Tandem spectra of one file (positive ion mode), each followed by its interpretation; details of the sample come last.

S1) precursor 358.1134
strong (>30%): 84.0810 [C5H10N+] 129.1026 151.0394 [C8H7O3+] 179.0343 [C9H7O4+]
medium (5-30%): 72.0811 [C4H10N+] 86.0966 [C5H12N+] 178.0500 [C9H8NO3+] 182.0452 [C8H8NO4+] 196.0612 [C9H10NO4+] 238.0714 [C11H12NO5+]
Call: Composition C15H20NO9+; not identified further. Class: Carboxylic acids and derivatives. Elutes at 0.5 min.

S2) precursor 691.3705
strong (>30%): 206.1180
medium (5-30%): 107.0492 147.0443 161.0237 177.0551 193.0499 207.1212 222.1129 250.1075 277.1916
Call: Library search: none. No formula scored well. Small ions: 107.0492 C7H7O+. Elutes at 3.0 min.

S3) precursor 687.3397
strong (>30%): 147.0444 [C9H7O2+] 204.1023 [C12H14NO2+] 275.1754 [C16H23N2O2+]
medium (5-30%): 112.1124 [C7H14N+] 129.1390 [C7H17N2+] 177.0551 [C10H9O3+] 205.1058 220.0969 [C12H14NO3+] 250.1077 [C13H16NO4+] 321.1815 [C17H25N2O4+]
Call: Ion C38H47N4O8+, likely [M+H]+ of C38H46N4O8; structure open. Elutes at 3.1 min.

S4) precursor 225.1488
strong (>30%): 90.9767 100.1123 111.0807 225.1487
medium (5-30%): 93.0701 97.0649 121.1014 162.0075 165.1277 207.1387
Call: Ion C13H21O3+, likely [M+H]+ of C13H20O3; structure open. Elutes at 3.1 min.

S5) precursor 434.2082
strong (>30%): 310.1315 [C18H18N2O3+•]
medium (5-30%): 81.0337 [C5H5O+] 123.0557 [C6H7N2O+] 243.0656 [C14H11O4+] 311.1349 434.2087 [C25H28N3O4+ (precursor)]
weak (<5%): 120.0813 [C8H10N+] 149.0234 [C8H5O3+] 181.0498 [C9H9O4+] 409.4728
Call: Tentative composition C25H28N3O4+. Another ion of the same compound would help confirm this. Elutes at 3.2 min.

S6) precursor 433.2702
strong (>30%): 123.0556 [C6H7N2O+] 433.2704 [C24H37N2O5+ (precursor)]
medium (5-30%): 67.0546 [C5H7+] 71.0496 [C4H7O+] 79.0545 [C6H7+] 81.0338 [C5H5O+] 81.0700 [C6H9+] 89.0598 95.0856 [C7H11+] 310.1323
Call: Tentative composition C24H37N2O5+. Another ion of the same compound would help confirm this. Elutes at 3.3 min.

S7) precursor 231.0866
strong (>30%): 133.0499 [C5H9O4+ (C5H6O2 lost)] 157.0497 [C7H9O4+ (C3H6O2 lost)]
medium (5-30%): 105.0184 [C3H5O4+] 115.0391 [C5H7O3+] 129.0186 [C5H5O4+] 139.0031 157.0136 [C6H5O5+ (C4H10O lost)] 158.0531
weak (<5%): 68.9974 [C3HO2+] 111.0078 [C5H3O3+]
Call: Ion C10H15O6+, likely [M+H]+ of C10H14O6; structure open. Elutes at 3.6 min.
Ranked candidates: 5-ethoxy-3-ethoxycarbonyl-3-hydroxy-5-oxopentanoic acid, CCOC(=O)CC(O)(CC(=O)O)C(=O)OCC as [M+H-H2O]+ (7%); CCOC(=O)CC(=O)CC(=O)C(=O)OCC as [M+H]+ (in silico) (6%); CCOC(=O)CC(O)(CC(=O)OCC)C(=O)O as [M+H-H2O]+ (5%); something else (82%)

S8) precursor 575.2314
strong (>30%): 299.1103 [C12H20NaO7+]
medium (5-30%): 91.8896 178.1557 236.7811 270.0598 300.1139 300.1580 332.9037 484.1577 501.4983
Call: [2M+Na]+ of C12H20O7, probably Triethyl citrate, CCOC(=O)CC(O)(CC(=O)OCC)C(=O)OCC. Another ion of the same compound would help confirm this. Elutes at 3.7 min.

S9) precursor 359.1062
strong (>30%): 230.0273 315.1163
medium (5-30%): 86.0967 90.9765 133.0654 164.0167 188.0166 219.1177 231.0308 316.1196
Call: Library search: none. Ranked ion formulas (unconfirmed): C18H19N2O4S+ (67% of fragment height). Top candidate: [M+H]+ of C18H18N2O4S. If C18H19N2O4S+: fragment formulas: 315.1163 C17H19N2O2S+, 230.0273 C12H8NO2S+, 219.1177 C17H15+, 188.0166 C10H6NOS+, 164.0167 C8H6NOS+, 133.0654 C9H9O+, 86.0967 C5H12N+. Mass differences fit CO2 to 315.1163. Elutes at 3.7 min.

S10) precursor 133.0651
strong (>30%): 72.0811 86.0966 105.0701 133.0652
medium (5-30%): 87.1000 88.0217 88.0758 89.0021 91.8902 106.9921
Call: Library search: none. No formula scored well. Mass differences fit CO to 105.0701. Small ions: 105.0701 C8H9+, 86.0966 C5H12N+, 72.0811 C4H10N+. Elutes at 3.7 min.

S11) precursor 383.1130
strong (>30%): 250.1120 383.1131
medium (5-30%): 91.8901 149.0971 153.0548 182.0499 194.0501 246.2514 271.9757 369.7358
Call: Tentative composition C21H19O7+. A better scan would help confirm this. Elutes at 3.8 min.

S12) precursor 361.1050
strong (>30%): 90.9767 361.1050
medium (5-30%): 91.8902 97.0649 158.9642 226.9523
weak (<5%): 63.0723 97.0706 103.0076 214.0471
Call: Composition C20H18NaO5+; not identified further. Another ion of the same compound would help confirm this. Elutes at 3.8 min.

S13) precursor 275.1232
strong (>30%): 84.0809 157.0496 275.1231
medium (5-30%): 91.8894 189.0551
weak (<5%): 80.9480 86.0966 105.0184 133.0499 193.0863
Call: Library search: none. No formula scored well. Small ions: 157.0496 C7H9O4+, 133.0499 C5H9O4+, 105.0184 C3H5O4+, 86.0966 C5H12N+, 84.0809 C5H10N+. Elutes at 3.9 min.

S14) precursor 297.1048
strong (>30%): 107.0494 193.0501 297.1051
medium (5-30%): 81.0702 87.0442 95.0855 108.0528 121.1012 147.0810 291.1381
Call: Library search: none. No formula scored well. Small ions: 107.0494 C7H7O+, 95.0855 C7H11+, 87.0442 C4H7O2+, 81.0702 C6H9+. Elutes at 3.9 min.

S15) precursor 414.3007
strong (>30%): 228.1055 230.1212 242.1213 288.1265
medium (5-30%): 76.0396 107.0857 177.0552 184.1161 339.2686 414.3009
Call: Composition C26H40NO3+; not identified further. A better scan would help confirm this. Much of the strong signal is not assigned to this ion. Elutes at 4.0 min.

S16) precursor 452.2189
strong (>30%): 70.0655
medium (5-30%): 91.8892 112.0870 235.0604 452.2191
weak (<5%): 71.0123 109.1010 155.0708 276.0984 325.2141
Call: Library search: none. Ranked ion formulas (unconfirmed): C25H30N3O5+ (58% of fragment height). Small ions: 112.0870 C5H10N3+, 70.0655 C4H8N+. Elutes at 4.0 min.

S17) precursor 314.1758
strong (>30%): 133.0652 [C9H9O+]
medium (5-30%): 134.0685
weak (<5%): 81.0702 83.0857 90.9768 95.0858 107.0858 135.1173 141.1279 295.2273
Call: Tentative composition C19H24NO3+. Elutes at 4.2 min.

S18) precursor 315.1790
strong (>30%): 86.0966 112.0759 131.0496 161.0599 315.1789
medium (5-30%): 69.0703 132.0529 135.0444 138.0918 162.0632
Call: Tentative composition C19H24NO3+. What was isolated is the M+1 isotope of that ion. Elutes at 5.0 min.

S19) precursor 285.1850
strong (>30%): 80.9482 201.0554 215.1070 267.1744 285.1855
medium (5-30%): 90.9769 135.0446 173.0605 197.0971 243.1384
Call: Tentative composition C19H25O2+. Possibly formed in the source. Elutes at 5.1 min.

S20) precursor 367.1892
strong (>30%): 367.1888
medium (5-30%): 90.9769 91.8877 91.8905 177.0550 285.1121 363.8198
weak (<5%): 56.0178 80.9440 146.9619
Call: Composition C21H28NaO4+; not identified further. Another ion of the same compound would help confirm this. Elutes at 5.3 min.

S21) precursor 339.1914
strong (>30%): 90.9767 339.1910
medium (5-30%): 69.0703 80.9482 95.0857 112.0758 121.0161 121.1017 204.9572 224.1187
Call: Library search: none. No formula scored well. Small ions: 121.1017 C9H13+, 112.0758 C6H10NO+, 95.0857 C7H11+, 69.0703 C5H9+. Elutes at 5.5 min.

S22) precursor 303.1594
strong (>30%): 90.9768 247.0968 [C14H15O4+ (C4H8 lost)]
medium (5-30%): 248.1003 303.1593 [C18H23O4+ (precursor)]
weak (<5%): 80.9483 94.9172 97.0649 145.1013 240.1834 250.0689
Call: Tentative composition C18H23O4+. Elutes at 5.5 min.
Ranked candidates for C18H22O4 [M+H]+: terbucromil, CC(C)(C)c1cc(C(C)(C)C)c2oc(C(=O)O)cc(=O)c2c1 (21%); CCC(C)c1cc(=O)c2c(O)cc(O)c(CC=C(C)C)c2o1 (7%); something else (72%)

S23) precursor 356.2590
strong (>30%): 81.0702 [C6H9+] 90.9767 107.0494 [C7H7O+] 133.0653 [C9H9O+] 159.0805 [C11H11O+] 220.9352 245.0813 255.1746 [C18H23O+] 301.1437 356.2587 [C23H34NO2+ (precursor)]
Call: Ion C23H34NO2+, likely [M+H]+ of C23H33NO2; structure open. Elutes at 5.6 min.

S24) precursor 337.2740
strong (>30%): 67.0547 [C5H7+] 69.0703 [C5H9+] 81.0701 [C6H9+] 83.0857 [C6H11+] 95.0856 [C7H11+] 109.1014 [C8H13+] 337.2740 [C21H37O3+ (precursor)]
medium (5-30%): 55.0548 [C4H7+] 93.0701 [C7H9+] 97.1014 [C7H13+]
Call: A weak lead: MG 18:2, C21H38O4, [M+H-H2O]+. Elutes at 6.2 min.

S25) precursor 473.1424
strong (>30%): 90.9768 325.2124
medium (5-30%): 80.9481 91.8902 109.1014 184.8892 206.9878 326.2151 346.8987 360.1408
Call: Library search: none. No formula scored well. Small ions: 109.1014 C8H13+. Elutes at 6.7 min.

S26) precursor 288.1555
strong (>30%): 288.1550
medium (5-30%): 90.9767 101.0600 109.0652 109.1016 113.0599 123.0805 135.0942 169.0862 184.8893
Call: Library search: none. No formula scored well. Small ions: 123.0805 C8H11O+, 113.0599 C6H9O2+, 109.1016 C8H13+, 109.0652 C7H9O+, 101.0600 C5H9O2+. Elutes at 6.7 min.

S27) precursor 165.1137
strong (>30%): 107.0605 [C6H7N2+ (C2H6N2 lost)] 124.0872 [C6H10N3+ (C2H3N lost)] 148.0872 [C8H10N3+ (NH3 lost)] 165.1137 [C8H13N4+ (precursor)]
medium (5-30%): 59.0609 [C2H7N2+] 83.0605 [C4H7N2+ (C4H6N2 lost)] 122.0716 [C6H8N3+ (C2H5N lost)] 125.0713 125.0825 [C5H9N4+ (C3H4 lost)]
weak (<5%): 125.0906
Call: Composition C8H13N4+; not identified further. A better scan would help confirm this. Elutes at 8.2 min.

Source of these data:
Species: Homo sapiens
Instrument: Q Exactive
Preparation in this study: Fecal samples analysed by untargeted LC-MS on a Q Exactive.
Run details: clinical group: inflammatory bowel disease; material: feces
Title: IBD Stool Samples Metabolomics
Repository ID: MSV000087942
